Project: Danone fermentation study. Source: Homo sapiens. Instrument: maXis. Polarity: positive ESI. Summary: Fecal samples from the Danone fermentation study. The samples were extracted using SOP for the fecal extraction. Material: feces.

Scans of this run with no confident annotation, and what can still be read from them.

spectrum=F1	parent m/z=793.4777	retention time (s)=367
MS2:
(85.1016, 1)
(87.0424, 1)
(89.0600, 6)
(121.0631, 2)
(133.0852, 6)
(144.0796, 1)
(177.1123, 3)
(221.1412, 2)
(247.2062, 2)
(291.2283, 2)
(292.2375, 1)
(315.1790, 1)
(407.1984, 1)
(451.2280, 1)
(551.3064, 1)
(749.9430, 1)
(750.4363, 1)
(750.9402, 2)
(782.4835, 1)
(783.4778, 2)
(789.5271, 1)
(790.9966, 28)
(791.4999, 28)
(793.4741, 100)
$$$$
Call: Fragments with one fitting formula: 144.0796 C10H10N+, 89.0600 C4H9O2+. Often a marker: 89.0600 (polyethylene glycol unit); isomers are possible. No confident formula. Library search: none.

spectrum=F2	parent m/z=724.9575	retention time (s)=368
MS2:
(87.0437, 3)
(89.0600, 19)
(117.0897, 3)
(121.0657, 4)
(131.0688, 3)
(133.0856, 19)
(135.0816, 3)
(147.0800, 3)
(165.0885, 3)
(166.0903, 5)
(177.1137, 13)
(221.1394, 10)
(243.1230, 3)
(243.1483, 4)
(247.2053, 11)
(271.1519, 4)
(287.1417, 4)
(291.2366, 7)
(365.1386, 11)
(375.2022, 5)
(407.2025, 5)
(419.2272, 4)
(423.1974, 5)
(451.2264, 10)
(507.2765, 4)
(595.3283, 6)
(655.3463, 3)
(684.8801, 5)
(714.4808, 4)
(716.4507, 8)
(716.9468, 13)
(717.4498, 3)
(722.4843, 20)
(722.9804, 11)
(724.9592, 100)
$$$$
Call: Fragments with one fitting formula: 89.0600 C4H9O2+, 87.0437 C4H7O2+. Often a marker: 89.0600 (polyethylene glycol unit); isomers are possible. No confident formula. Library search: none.

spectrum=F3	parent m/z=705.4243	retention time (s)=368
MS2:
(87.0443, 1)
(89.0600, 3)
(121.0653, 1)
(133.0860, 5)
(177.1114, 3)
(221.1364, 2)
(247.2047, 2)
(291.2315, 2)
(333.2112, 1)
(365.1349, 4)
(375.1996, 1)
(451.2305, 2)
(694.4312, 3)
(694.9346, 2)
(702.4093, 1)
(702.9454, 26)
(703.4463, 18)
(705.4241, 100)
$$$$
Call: Fragments with one fitting formula: 133.0860 C6H13O3+, 89.0600 C4H9O2+. Often a marker: 133.0860 (polyethylene glycol unit); isomers are possible. No confident formula. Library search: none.

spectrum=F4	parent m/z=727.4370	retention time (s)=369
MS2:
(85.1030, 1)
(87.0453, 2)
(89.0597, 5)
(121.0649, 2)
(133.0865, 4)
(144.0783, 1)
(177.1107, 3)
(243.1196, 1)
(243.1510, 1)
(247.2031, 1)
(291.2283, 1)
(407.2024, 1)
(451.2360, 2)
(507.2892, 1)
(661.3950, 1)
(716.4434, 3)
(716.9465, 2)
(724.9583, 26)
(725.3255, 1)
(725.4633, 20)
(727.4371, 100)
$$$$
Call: Fragments with one fitting formula: 133.0865 C6H13O3+, 121.0649 C8H9O+, 89.0597 C4H9O2+. Often a marker: 133.0865 (polyethylene glycol unit), 89.0597 (polyethylene glycol unit); isomers are possible. No confident formula. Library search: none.

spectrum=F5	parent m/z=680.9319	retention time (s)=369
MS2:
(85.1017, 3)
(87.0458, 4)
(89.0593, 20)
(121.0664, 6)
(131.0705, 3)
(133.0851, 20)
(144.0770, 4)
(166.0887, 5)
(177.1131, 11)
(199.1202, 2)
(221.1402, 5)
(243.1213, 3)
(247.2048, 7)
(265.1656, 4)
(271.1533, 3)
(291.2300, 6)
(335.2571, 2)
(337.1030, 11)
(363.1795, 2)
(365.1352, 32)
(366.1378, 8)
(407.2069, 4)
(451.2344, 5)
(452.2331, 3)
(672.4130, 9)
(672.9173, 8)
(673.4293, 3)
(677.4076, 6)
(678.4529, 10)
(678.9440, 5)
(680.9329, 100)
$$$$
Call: Fragments with one fitting formula: 131.0705 C6H11O3+, 89.0593 C4H9O2+, 85.1017 C6H13+. Often a marker: 89.0593 (polyethylene glycol unit); isomers are possible. No confident formula. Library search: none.

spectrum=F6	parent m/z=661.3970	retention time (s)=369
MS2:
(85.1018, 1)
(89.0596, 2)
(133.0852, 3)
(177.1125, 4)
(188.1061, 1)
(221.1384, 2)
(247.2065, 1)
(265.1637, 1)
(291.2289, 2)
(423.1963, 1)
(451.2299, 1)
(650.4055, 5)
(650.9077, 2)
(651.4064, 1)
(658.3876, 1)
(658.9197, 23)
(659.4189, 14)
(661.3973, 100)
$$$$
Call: Best ion formula, uncertain: C30H61O15+.

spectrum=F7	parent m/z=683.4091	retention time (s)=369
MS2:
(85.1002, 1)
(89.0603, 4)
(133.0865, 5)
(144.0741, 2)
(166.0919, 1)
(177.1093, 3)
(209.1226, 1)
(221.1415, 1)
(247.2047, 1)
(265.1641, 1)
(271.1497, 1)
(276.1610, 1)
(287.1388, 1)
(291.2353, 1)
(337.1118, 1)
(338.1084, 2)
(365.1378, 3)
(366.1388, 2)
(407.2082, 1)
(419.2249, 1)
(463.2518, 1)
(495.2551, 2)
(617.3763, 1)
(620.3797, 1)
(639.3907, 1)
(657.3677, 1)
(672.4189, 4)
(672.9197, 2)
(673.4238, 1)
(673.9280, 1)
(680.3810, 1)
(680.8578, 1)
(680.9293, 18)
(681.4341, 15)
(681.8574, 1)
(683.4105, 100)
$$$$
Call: Fragments with one fitting formula: 133.0865 C6H13O3+, 89.0603 C4H9O2+. Often a marker: 133.0865 (polyethylene glycol unit), 89.0603 (polyethylene glycol unit); isomers are possible. No confident formula. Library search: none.

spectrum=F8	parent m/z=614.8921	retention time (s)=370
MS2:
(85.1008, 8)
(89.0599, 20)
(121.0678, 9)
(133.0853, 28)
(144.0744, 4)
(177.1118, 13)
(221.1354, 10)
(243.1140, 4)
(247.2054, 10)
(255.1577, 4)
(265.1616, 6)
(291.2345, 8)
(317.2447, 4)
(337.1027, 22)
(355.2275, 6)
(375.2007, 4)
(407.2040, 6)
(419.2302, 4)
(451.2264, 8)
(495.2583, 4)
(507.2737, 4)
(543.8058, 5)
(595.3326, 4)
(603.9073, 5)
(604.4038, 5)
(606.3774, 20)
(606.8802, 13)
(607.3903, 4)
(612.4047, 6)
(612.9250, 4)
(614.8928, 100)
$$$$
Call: Fragments with one fitting formula: 89.0599 C4H9O2+, 85.1008 C6H13+. Often a marker: 89.0599 (polyethylene glycol unit); isomers are possible. No confident formula. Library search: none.

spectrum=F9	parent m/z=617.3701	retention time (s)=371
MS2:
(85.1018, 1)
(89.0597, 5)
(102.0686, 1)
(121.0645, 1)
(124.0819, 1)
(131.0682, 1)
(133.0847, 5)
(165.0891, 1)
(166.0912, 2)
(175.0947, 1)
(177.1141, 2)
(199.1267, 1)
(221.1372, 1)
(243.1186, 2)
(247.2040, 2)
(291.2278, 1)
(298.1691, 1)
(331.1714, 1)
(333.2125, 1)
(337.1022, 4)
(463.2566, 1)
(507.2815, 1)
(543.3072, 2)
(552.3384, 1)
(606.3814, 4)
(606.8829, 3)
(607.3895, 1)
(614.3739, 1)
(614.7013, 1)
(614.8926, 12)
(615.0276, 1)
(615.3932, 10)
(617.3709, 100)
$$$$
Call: Fragments with one fitting formula: 89.0597 C4H9O2+, 85.1018 C6H13+. Often a marker: 89.0597 (polyethylene glycol unit); isomers are possible. No confident formula. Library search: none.

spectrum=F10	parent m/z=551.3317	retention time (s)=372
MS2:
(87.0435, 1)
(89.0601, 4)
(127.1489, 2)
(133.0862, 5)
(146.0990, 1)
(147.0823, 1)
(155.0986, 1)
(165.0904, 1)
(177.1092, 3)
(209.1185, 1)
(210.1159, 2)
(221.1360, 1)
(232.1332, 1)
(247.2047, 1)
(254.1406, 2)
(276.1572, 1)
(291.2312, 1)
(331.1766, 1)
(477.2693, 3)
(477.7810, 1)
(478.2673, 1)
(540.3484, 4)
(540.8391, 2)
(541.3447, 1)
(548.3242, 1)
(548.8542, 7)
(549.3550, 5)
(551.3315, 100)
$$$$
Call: Fragments with one fitting formula: 133.0862 C6H13O3+, 89.0601 C4H9O2+, 87.0435 C4H7O2+. Often a marker: 133.0862 (polyethylene glycol unit), 89.0601 (polyethylene glycol unit); isomers are possible. No confident formula. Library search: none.

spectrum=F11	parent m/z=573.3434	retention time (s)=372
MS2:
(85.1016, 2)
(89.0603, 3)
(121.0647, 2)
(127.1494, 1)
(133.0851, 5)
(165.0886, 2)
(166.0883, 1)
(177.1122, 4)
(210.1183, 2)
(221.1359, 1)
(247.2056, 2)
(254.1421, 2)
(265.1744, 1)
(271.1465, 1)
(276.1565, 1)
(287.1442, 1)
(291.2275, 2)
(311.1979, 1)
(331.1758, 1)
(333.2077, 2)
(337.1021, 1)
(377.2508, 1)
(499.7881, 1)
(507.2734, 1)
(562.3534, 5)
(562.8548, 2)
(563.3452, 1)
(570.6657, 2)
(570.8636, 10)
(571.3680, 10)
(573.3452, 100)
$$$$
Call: Fragments with one fitting formula: 89.0603 C4H9O2+, 85.1016 C6H13+. Often a marker: 89.0603 (polyethylene glycol unit); isomers are possible. No confident formula. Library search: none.

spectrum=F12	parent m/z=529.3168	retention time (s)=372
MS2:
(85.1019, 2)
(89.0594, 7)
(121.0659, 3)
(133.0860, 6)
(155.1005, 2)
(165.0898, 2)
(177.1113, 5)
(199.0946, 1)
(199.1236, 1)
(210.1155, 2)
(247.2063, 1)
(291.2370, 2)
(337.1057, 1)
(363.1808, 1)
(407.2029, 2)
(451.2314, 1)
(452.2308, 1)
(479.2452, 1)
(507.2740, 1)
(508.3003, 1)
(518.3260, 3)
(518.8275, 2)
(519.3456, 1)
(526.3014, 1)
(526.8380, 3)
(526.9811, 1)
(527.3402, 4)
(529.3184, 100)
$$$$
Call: Best ion formula, uncertain: C31H45O7+. This scan alone may not settle the call.

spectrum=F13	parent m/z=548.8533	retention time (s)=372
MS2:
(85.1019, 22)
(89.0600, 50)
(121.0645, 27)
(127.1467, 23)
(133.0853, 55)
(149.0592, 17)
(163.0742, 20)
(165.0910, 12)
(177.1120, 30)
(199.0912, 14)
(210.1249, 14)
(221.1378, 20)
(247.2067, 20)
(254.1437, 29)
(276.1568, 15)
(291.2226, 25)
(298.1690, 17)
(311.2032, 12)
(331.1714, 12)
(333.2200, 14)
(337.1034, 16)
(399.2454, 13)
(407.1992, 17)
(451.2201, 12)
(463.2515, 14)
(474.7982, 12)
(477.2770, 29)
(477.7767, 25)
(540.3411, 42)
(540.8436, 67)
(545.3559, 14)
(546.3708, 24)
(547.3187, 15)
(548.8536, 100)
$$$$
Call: Fragments with one fitting formula: 89.0600 C4H9O2+, 85.1019 C6H13+. Often a marker: 89.0600 (polyethylene glycol unit); isomers are possible. No confident formula. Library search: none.

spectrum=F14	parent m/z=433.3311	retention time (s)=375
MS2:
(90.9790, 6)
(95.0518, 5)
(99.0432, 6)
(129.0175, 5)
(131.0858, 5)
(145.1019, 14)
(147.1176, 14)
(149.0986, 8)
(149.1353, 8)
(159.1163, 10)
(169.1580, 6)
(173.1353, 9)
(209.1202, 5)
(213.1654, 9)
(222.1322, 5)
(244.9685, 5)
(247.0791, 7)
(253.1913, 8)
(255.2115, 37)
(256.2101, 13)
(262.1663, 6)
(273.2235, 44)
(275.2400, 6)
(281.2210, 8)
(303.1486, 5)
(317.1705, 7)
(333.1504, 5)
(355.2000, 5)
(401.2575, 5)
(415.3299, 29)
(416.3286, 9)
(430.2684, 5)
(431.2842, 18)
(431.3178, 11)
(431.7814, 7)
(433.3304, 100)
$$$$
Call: Best ion formula, uncertain: C27H45O4+.

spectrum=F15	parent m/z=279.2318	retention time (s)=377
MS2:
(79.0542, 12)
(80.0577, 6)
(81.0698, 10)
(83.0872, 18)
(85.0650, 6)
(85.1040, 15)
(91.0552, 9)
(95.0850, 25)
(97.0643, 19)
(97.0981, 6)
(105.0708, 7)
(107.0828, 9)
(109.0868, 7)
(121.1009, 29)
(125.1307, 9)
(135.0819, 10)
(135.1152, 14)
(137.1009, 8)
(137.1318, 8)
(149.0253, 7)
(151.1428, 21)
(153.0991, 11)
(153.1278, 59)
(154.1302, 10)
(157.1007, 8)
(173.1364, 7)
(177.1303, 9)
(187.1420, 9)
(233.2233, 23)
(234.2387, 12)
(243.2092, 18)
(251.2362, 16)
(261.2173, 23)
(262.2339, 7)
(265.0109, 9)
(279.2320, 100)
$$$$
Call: Composition C18H31O2+; not identified further.

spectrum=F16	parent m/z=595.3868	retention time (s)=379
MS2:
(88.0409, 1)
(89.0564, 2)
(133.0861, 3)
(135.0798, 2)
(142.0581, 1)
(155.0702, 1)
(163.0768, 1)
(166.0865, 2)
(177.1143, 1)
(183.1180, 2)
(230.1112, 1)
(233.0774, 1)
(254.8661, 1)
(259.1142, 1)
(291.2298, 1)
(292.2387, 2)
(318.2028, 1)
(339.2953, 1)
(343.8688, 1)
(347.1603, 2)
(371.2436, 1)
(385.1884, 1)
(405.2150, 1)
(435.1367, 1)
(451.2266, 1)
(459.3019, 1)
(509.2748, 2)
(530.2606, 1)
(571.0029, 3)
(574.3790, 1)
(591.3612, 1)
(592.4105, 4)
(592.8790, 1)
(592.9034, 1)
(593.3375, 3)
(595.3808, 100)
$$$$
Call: Fragments with one fitting formula: 155.0702 C8H11O3+, 133.0861 C6H13O3+. Often a marker: 133.0861 (polyethylene glycol unit); isomers are possible. No confident formula. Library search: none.
